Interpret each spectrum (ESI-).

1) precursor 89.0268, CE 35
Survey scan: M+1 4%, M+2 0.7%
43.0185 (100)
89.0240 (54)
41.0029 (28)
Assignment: Not annotated. tR 6.6 min.

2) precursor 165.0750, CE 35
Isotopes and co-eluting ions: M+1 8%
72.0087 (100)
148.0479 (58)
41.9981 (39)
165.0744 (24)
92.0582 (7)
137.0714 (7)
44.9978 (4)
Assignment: [M-H]- of C9H11NO2, probably Phenylalanine, NC(Cc1ccccc1)C(=O)O. Class: Carboxylic acids and derivatives. The selected precursor is its M+1 isotope peak. tR 6.6 min.

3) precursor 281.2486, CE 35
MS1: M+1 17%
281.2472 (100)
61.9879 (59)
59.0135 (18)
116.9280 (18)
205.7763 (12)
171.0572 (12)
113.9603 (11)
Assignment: Best ion formula, uncertain: C18H33O2-. A better scan would help confirm this. tR 6.6 min.

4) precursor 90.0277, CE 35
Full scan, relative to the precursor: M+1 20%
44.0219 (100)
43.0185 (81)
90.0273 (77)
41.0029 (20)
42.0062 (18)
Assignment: Best ion formula, uncertain: C3H5O3-. The selected precursor is its M+1 isotope peak. tR 6.6 min.

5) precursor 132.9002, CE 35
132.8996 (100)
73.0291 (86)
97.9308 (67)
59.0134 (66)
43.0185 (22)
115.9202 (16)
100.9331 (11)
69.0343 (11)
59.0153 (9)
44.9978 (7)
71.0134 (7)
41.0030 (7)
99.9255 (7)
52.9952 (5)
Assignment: Unknown. tR 6.6 min.

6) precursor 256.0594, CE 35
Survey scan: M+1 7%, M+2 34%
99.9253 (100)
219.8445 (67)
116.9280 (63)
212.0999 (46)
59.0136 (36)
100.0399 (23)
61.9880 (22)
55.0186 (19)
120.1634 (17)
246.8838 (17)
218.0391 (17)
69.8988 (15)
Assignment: Best ion formula, uncertain: C8H15ClNO6-. Some main peaks are unassigned, so the spectrum may be mixed. tR 6.6 min.

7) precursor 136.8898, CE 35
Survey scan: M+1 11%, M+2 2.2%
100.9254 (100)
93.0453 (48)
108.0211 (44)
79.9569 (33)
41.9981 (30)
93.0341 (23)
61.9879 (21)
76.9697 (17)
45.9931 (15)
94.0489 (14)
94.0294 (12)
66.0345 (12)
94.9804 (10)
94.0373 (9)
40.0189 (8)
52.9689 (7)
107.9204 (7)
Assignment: Likely inorganic or metal-containing ion. A better scan would help confirm this. tR 6.6 min.

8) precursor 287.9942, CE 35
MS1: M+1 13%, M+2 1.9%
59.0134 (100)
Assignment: Small ions: 59.0134 C2H3O2-. Candidate ion formulas, none certain: C8H8N3O5P2- (86% of fragment height). tR 6.6 min.

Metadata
Organism: Homo sapiens
Acquired on: Thermo Orbitrap Fusion Lumos Tribrid
Preparation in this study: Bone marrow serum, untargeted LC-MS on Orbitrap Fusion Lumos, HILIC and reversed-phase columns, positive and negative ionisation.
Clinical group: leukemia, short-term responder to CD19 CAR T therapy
Time: day 28 after CAR T infusion
Treatment: CD19 CAR T cell therapy
Material: bone marrow serum
Method: HILIC negative
Dataset: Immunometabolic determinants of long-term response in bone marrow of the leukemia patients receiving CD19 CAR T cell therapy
